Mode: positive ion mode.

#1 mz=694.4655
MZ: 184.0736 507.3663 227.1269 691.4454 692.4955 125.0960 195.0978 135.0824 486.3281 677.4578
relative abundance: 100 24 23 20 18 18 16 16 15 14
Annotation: A weak lead: PS 29:0, C35H68NO10P, [M+H]+. tR 401 s.
Peaks:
- 125.0960 = C8H13O+
- 184.0736 = C5H15NO4P+
- 227.1269 = C12H19O4+

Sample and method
Organism listed for the study: Homo sapiens
Mass spectrometer: maXis
Preparation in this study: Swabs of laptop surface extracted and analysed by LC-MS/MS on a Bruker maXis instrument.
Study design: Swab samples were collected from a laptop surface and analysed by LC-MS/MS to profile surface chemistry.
Sample metadata: material: laptop surface swab; setting: laptop surface
Dataset: laptop v3
